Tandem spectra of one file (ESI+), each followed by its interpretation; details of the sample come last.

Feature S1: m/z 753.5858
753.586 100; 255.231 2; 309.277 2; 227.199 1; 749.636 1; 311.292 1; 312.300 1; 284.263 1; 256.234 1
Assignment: Ion formula probably C44H81O9+. This scan alone may not settle the call. Retention time: 9.2 min.
Annotated peaks: 227.199 C14H27O2+; 255.231 C16H31O2+; 309.277 C20H37O2+; 311.292 C20H39O2+; 753.586 precursor
Possible structures for C44H80O9 [M+H]+ (probability): CCCCCCCCCCCCCCCC(=O)OCCOCCOCCOCCOCCOCCOCCOc1ccc(CCCCCCCC)cc1 (26%); not listed (74%)

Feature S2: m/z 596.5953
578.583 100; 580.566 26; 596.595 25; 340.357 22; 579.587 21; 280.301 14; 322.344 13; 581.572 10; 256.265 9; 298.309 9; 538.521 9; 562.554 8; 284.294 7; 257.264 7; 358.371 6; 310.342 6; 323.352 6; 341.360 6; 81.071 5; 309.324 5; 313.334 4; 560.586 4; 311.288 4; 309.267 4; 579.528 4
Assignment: Probably Cer 38:0;O2, C38H77NO3, as [M+H]+. Retention time: 9.1 min.
Annotated peaks: 280.301 C19H38N+; 284.294 C18H38NO+; 298.309 C19H40NO+; 322.344 C22H44N+; 340.357 C22H46NO+; 538.521 C34H68NO3+ (C4H10 lost); 562.554 C37H72NO2+ (CH6O lost); 578.583 C38H76NO2+ (H2O lost); 580.566 C37H74NO3+ (CH4 lost); 596.595 precursor

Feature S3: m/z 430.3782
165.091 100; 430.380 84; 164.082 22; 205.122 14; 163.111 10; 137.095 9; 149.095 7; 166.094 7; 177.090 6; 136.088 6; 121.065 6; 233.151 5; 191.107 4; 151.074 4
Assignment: Ion formula probably C29H49O2+. What was isolated is the M+1 isotope of that ion. Retention time: 9.1 min.

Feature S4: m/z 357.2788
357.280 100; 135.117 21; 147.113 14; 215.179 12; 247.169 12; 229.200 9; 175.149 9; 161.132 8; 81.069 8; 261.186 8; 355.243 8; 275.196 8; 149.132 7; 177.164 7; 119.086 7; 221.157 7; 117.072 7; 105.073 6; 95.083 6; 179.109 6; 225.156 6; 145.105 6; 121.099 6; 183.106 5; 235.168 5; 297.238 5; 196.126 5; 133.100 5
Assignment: Composition C24H37O2+; not identified further. Retention time: 10.0 min.

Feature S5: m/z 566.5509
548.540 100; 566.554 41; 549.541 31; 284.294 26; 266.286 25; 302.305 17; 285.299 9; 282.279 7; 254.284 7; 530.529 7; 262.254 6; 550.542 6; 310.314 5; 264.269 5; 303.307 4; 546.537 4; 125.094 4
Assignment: A weak lead: Cer 36:1;O2, C36H71NO3, [M+H]+. Retention time: 9.2 min.
Annotated peaks: 254.284 C17H36N+; 262.254 C18H32N+; 264.269 C18H34N+; 282.279 C18H36NO+; 284.294 C18H38NO+; 302.305 C18H40NO2+; 530.529 C36H68NO+ (2 H2O lost); 548.540 C36H70NO2+ (H2O lost); 566.554 precursor

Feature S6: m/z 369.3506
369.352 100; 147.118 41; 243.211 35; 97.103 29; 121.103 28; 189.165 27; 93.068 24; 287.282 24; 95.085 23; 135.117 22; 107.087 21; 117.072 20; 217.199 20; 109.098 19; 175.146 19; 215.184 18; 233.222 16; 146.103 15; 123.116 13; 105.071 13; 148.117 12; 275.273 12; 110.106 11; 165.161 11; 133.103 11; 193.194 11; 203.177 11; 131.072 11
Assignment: Composition C27H45+; not identified further. Retention time: 9.1 min.

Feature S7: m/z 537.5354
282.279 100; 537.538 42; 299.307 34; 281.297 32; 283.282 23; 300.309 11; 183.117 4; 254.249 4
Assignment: [M+H]+ of C34H68N2O2; a weak lead is N-[2-(hexadecanoylamino)ethyl]hexadecanamide, CCCCCCCCCCCCCCCC(=O)NCCNC(=O)CCCCCCCCCCCCCCC or something close to it. This scan alone may not settle the call. Retention time: 9.5 min.
Annotated peaks: 282.279 C18H36NO+; 537.538 precursor
Possible structures for C34H68N2O2 [M+H]+ (probability): N-[2-(hexadecanoylamino)ethyl]hexadecanamide, CCCCCCCCCCCCCCCC(=O)NCCNC(=O)CCCCCCCCCCCCCCC (62%); not listed (38%)

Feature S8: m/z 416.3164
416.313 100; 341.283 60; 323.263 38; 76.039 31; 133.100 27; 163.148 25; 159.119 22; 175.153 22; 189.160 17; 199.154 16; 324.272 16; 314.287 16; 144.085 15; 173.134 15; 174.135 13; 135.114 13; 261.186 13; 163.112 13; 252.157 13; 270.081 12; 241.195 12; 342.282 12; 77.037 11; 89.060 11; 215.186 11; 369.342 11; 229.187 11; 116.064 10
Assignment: [M+H-H2O]+ of C26H43NO4; probably Glycolithocholic acid, CC(CCC(=O)NCC(=O)O)C1CCC2C3CCC4CC(O)CCC4(C)C3CCC12C or a near isomer. Retention time: 9.4 min.

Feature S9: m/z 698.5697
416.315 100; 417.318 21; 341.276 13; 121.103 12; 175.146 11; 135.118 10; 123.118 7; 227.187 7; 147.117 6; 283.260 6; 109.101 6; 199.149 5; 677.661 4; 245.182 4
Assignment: Ion C44H76NO5+, likely [M+H]+ of C44H75NO5; structure open. This scan alone may not settle the call. Retention time: 9.4 min.
Annotated peaks: 109.101 C8H13+; 147.117 C11H15+; 199.149 C15H19+; 416.315 C26H42NO3+
Possible structures for C44H75NO5 [M+H]+ (probability): CCCCCCCCC=CCCCCCCCC(=O)OC1CCC2(C)C(CCC3C2CCC2(C)C(C(C)CCC(=O)NCC(=O)O)CCC32)C1 (40%); not listed (60%)

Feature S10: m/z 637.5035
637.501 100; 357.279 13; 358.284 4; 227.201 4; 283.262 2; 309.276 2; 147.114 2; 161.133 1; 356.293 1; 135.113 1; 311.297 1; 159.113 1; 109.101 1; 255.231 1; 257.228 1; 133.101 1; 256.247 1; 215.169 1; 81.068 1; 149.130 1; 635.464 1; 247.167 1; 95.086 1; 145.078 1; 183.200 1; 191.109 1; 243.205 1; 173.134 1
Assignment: Ion formula probably C33H69N2O9+. This scan alone may not settle the call. Retention time: 9.0 min.

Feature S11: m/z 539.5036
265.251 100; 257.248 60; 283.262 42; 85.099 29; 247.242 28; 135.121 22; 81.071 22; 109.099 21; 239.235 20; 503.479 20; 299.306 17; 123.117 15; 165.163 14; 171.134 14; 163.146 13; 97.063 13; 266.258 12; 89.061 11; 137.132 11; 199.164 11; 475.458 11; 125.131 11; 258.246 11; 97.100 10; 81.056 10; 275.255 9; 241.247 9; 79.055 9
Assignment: Ion formula probably C34H67O4+. Retention time: 9.9 min.
Annotated peaks: 79.055 C6H7+; 97.100 C7H13+; 123.117 C9H15+; 125.131 C9H17+; 137.132 C10H17+; 165.163 C12H21+; 239.235 C16H31O+; 247.242 C18H31+; 257.248 C16H33O2+; 265.251 C18H33O+; 283.262 C18H35O2+; 503.479 C34H63O2+ (2 H2O lost)

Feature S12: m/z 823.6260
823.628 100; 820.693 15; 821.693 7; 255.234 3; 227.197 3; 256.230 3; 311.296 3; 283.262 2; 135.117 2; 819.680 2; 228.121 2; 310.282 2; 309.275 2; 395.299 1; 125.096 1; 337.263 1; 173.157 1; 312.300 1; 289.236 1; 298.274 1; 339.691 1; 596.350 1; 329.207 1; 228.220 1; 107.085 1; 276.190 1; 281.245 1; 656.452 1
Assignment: Low-mass fragments fit 135.117 C10H15+, 125.096 C8H13O+, 107.085 C8H11+. No confident formula. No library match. Retention time: 9.1 min.

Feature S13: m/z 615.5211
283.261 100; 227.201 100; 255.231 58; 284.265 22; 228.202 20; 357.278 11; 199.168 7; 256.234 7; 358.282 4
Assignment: Ion formula probably C36H71O7+. Retention time: 9.1 min.
Annotated peaks: 199.168 C12H23O2+; 227.201 C14H27O2+; 255.231 C16H31O2+; 283.261 C18H35O2+
Possible structures for C36H70O7 [M+H]+ (probability): CCCCCCCCCCCCCCCC(=O)OCCOCCOCCOCCOC(=O)CCCCCCCCCCC (43%); not listed (57%)

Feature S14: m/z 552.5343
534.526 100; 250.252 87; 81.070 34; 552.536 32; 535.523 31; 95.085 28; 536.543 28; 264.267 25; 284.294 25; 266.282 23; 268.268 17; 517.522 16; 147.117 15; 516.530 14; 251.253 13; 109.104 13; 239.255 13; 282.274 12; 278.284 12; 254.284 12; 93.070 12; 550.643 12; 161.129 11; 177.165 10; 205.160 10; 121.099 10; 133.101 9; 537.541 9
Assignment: Ion C35H70NO3+, likely [M+H]+ of C35H69NO3; structure open. Class: Sphingolipids. Retention time: 9.2 min.
Annotated peaks: 81.070 C6H9+; 93.070 C7H9+; 95.085 C7H11+; 133.101 C10H13+; 147.117 C11H15+; 250.252 C17H32N+; 254.284 C17H36N+; 264.267 C18H34N+; 266.282 C18H36N+; 278.284 C19H36N+; 284.294 C18H38NO+; 534.526 C35H68NO2+ (H2O lost); 552.536 precursor

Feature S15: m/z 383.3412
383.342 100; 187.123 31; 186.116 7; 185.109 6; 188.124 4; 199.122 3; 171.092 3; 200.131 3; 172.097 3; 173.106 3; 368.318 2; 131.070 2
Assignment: Ion formula probably C26H43N2+. This scan alone may not settle the call. Retention time: 9.3 min.
Annotated peaks: 171.092 C11H11N2+; 173.106 C11H13N2+; 187.123 C12H15N2+ (C14H28 lost); 199.122 C13H15N2+ (C13H28 lost); 383.342 precursor

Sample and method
Organism: Homo sapiens
MS platform: maXis
Extract: 90% ethanol
Material: feces (swab extract)
Method: RP C18 LC-MS/MS positive, maXis qTOF
Data set: AMG 500 antibiotics 09222016
MassIVE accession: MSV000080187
